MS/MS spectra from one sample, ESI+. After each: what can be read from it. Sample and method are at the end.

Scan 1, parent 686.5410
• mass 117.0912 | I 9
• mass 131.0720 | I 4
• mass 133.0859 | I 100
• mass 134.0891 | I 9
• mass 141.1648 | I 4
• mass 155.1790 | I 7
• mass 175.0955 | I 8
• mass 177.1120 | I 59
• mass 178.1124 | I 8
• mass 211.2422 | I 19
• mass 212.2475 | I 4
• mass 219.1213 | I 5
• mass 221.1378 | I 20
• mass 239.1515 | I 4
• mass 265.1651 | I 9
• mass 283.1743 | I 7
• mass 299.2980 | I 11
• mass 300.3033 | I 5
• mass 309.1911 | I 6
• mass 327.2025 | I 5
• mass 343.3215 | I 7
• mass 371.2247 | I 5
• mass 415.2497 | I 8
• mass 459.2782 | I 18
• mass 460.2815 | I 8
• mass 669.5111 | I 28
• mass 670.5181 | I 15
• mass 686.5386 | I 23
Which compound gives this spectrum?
Ion C35H76NO11+, likely [M+NH4]+ of C35H72O11; structure open. This scan alone may not settle the call. Confidence 0.77. RT 602 s.
Candidates for C35H72O11 [M+NH4]+, with the chance of each: CCCCCCCCCCCCCCCOCCOCCOCCOCCOCCOCCOCCOCCOCCOCCO, p=33%; something else, p=67%

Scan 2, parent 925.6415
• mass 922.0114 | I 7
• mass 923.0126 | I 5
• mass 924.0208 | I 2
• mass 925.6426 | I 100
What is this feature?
Composition C46H94NaO16+; not identified further. This ion alone may not settle the call. RT 616 s.

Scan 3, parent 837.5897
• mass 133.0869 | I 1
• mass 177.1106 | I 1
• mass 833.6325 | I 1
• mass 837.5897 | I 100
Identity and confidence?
Ion C42H86NaO14+, likely [M+Na]+ of C42H86O14; structure open. This ion alone may not settle the call. Confidence 0.73. RT 621 s.

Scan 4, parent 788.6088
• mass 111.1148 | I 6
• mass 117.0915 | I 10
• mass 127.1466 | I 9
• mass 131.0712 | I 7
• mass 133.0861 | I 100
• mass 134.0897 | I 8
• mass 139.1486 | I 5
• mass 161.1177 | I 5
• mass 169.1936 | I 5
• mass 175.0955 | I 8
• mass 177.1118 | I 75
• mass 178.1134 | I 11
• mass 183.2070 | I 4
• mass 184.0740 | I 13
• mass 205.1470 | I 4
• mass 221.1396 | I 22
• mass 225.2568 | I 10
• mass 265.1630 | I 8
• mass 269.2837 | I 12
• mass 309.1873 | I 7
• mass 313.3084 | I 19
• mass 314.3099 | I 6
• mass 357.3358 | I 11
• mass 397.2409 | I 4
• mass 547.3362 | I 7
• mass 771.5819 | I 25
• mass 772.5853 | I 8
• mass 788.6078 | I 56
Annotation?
Fragment formulas: 771.5819 C40H83O13+, 313.3084 C20H41O2+, 221.1396 C10H21O5+. [M+NH4]+ of C40H82O13; a weak lead is CCCCCCCCCCCCCCCCOCCOCCOCCOCCOCCOCCOCCOCCOCCOCCOCCOCCO or something close to it. Likely class: Organooxygen compounds. Confidence 0.54. RT 623 s.
Candidates for C40H82O13 [M+NH4]+, with the chance of each: CCCCCCCCCCCCCCCCOCCOCCOCCOCCOCCOCCOCCOCCOCCOCCOCCOCCO, p=54%; CCCCCCCCC(CCCCCC)COCCOCCOCCOCCOCCOCCOCCOCCOCCOCCOCCOCCO, p=4%; something else, p=42%

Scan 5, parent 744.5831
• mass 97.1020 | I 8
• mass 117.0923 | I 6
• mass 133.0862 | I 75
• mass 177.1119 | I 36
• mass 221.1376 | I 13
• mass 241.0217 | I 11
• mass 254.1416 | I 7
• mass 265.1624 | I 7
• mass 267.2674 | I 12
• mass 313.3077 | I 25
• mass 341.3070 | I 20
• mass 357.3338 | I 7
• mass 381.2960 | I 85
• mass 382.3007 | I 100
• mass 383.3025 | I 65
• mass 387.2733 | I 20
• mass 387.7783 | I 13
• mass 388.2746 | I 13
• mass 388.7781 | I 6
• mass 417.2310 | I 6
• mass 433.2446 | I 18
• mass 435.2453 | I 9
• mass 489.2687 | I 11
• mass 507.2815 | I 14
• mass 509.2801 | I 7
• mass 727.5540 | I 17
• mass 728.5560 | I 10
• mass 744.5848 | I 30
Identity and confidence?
Fragment formulas: 727.5540 C38H79O12+, 387.2733 C21H39O6+, 381.2960 C23H41O4+, 341.3070 C21H41O3+, 313.3077 C20H41O2+, 221.1376 C10H21O5+. Best ion formula, uncertain: C38H82NO12+. Confidence 0.76. RT 626 s.

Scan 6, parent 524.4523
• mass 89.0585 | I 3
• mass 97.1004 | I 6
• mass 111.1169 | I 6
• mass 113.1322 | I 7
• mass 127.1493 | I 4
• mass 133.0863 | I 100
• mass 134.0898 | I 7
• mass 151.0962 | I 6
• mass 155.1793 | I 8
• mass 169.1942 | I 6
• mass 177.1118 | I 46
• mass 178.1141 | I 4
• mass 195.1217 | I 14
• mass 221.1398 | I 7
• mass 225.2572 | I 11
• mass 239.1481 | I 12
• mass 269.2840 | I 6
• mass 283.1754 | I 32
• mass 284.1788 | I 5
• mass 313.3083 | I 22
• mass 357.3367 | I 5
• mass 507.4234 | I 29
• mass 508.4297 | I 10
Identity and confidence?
Assigned ions: 507.4234 C28H59O7+, 283.1754 C12H27O7+, 239.1481 C10H23O6+, 195.1217 C8H19O5+. [M+NH4]+ of C28H58O7; a weak lead is CCCCCCCCCCCCCCCCOCCOCCOCCOCCOCCOCCO or something close to it. Confidence 0.52. RT 636 s.
Candidates for C28H58O7 [M+NH4]+, with the chance of each: CCCCCCCCCCCCCCCCOCCOCCOCCOCCOCCOCCO, p=41%; something else, p=59%

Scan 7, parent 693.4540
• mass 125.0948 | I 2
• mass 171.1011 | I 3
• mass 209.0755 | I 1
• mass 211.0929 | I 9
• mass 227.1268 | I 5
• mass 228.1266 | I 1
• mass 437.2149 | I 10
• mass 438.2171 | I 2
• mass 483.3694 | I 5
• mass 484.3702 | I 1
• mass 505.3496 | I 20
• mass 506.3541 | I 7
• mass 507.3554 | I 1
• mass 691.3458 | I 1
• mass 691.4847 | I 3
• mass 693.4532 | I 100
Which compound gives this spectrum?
Fragment formulas: 437.2149 C21H34NaO8+, 211.0929 C9H16NaO4+. Best ion formula, uncertain: C37H66NaO10+. RT 659 s.

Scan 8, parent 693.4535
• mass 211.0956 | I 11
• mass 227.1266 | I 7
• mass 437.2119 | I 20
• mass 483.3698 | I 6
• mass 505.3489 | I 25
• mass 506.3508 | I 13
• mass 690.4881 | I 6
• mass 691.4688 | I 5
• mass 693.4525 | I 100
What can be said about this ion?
Best ion formula, uncertain: C37H66NaO10+. RT 661 s.

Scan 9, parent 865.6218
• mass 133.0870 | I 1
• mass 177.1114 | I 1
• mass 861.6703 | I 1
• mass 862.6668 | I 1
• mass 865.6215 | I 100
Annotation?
Best ion formula, uncertain: C44H90NaO14+. This ion alone may not settle the call. Confidence 0.72. RT 674 s.

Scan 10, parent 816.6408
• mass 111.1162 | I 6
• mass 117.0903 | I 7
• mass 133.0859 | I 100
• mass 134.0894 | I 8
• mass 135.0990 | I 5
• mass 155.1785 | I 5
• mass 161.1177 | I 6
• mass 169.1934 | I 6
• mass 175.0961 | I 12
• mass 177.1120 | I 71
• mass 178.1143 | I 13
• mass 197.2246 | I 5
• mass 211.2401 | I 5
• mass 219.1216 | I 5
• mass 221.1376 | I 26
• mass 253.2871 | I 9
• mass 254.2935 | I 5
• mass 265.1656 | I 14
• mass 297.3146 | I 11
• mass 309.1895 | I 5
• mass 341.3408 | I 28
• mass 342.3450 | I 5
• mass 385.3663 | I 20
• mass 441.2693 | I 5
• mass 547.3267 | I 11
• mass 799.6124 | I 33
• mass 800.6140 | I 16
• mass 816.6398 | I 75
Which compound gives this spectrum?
[M+NH4]+ of C42H86O13; a weak lead is CCCCCCCCCCCCCCCCCCOCCOCCOCCOCCOCCOCCOCCOCCOCCOCCOCCOCCO or something close to it. Confidence 0.52. RT 675 s.
Candidates for C42H86O13 [M+NH4]+, with the chance of each: CCCCCCCCCCCCCCCCCCOCCOCCOCCOCCOCCOCCOCCOCCOCCOCCOCCOCCO, p=40%; CC(CCC(COCCOCCOCCOCCOCCOCCOCCOCCOCCOCCOCCOCCO)C(C)CC(C)(C)C)CC(C)(C)C, p=3%; something else, p=57%

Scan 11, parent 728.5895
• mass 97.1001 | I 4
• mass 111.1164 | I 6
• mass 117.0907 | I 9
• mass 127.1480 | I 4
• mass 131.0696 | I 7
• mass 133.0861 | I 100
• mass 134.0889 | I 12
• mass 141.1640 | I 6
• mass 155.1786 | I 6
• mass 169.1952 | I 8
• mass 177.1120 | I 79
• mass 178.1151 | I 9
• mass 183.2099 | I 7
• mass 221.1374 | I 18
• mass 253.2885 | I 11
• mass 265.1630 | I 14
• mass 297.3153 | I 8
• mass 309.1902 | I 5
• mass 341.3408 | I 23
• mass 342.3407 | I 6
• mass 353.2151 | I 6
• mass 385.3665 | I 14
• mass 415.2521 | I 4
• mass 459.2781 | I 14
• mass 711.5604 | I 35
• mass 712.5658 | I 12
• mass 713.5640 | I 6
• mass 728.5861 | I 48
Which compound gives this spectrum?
Ion C38H82NO11+, likely [M+NH4]+ of C38H78O11; structure open. This scan alone may not settle the call. Confidence 0.77. RT 678 s.
Candidates for C38H78O11 [M+NH4]+, with the chance of each: CCCCCCCCCCCCCCCCCCOCCOCCOCCOCCOCCOCCOCCOCCOCCOCCO, p=28%; something else, p=72%

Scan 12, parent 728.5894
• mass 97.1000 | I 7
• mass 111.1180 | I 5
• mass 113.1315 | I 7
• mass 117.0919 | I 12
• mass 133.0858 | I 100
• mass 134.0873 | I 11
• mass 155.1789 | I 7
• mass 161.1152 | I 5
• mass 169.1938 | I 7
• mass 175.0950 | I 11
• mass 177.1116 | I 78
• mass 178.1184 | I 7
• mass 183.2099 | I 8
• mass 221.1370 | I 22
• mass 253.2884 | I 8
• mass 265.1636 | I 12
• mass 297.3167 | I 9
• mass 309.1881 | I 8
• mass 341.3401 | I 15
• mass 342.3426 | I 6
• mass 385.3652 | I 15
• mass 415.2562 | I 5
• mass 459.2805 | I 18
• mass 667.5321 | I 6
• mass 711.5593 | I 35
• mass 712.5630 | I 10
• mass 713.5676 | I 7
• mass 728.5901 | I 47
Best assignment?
Ion C38H82NO11+, likely [M+NH4]+ of C38H78O11; structure open. This scan alone may not settle the call. Confidence 0.76. RT 680 s.
Candidates for C38H78O11 [M+NH4]+, with the chance of each: CCCCCCCCCCCCCCCCCCOCCOCCOCCOCCOCCOCCOCCOCCOCCOCCO, p=28%; something else, p=72%

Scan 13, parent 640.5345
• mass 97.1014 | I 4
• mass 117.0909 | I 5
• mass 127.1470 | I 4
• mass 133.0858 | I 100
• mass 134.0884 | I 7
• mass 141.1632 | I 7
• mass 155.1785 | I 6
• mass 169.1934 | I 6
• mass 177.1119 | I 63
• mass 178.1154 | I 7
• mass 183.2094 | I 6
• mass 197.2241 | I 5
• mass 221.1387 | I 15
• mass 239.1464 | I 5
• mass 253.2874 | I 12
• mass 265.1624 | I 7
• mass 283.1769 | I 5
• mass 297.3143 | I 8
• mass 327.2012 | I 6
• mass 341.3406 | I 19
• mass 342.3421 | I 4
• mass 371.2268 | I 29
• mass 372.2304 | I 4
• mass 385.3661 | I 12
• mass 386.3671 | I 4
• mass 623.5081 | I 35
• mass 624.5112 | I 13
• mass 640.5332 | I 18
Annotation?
Fragments: 623.5081 C34H71O9+, 371.2268 C16H35O9+, 341.3406 C22H45O2+, 253.2874 C18H37+. [M+NH4]+ of C34H70O9; a weak lead is CCCCCCCCCCCCCCCCCCOCCOCCOCCOCCOCCOCCOCCOCCO or something close to it. Confidence 0.52. RT 682 s.
Candidates for C34H70O9 [M+NH4]+, with the chance of each: CCCCCCCCCCCCCCCCCCOCCOCCOCCOCCOCCOCCOCCOCCO, p=52%; something else, p=48%

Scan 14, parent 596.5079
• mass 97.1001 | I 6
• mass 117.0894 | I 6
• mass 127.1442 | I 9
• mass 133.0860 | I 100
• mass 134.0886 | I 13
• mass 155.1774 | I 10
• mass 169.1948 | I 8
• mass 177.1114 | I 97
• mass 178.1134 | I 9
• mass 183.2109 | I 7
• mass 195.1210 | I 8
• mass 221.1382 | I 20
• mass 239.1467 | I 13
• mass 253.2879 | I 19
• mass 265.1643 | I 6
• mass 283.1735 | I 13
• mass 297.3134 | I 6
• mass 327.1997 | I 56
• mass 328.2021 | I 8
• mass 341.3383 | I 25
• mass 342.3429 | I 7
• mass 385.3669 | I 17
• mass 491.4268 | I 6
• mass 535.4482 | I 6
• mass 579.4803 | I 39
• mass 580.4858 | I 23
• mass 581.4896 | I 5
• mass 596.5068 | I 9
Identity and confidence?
Main product ions: 579.4803 C32H67O8+, 327.1997 C14H31O8+, 253.2879 C18H37+. [M+NH4]+ of C32H66O8; a weak lead is CCCCCCCCCCCCCCCCCCOCCOCCOCCOCCOCCOCCOCCO or something close to it. Likely class: Organooxygen compounds. Confidence 0.52. RT 683 s.
Candidates for C32H66O8 [M+NH4]+, with the chance of each: CCCCCCCCCCCCCCCCCCOCCOCCOCCOCCOCCOCCOCCO, p=52%; something else, p=48%

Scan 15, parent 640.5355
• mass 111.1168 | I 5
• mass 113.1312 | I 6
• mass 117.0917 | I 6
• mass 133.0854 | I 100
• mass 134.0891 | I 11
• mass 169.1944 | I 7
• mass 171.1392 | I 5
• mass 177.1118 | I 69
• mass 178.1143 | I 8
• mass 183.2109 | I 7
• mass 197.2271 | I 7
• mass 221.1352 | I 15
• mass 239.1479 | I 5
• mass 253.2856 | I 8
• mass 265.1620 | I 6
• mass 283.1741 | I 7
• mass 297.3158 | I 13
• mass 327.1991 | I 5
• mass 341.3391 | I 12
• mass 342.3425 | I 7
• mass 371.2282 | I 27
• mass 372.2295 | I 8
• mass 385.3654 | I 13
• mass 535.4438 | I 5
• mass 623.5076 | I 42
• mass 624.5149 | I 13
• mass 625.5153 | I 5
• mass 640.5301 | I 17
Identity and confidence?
Fragment formulas: 623.5076 C34H71O9+, 371.2282 C16H35O9+, 297.3158 C20H41O+. [M+NH4]+ of C34H70O9; a weak lead is CCCCCCCCCCCCCCCCCCOCCOCCOCCOCCOCCOCCOCCOCCO or something close to it. Confidence 0.52. RT 684 s.
Candidates for C34H70O9 [M+NH4]+, with the chance of each: CCCCCCCCCCCCCCCCCCOCCOCCOCCOCCOCCOCCOCCOCCO, p=52%; something else, p=48%

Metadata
Source given for the study: Homo sapiens
Mass spectrometer: maXis
Preparation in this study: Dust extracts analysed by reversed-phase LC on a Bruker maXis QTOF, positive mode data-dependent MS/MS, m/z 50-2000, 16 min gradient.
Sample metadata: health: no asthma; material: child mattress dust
Data set: Mattress Dust
Accession: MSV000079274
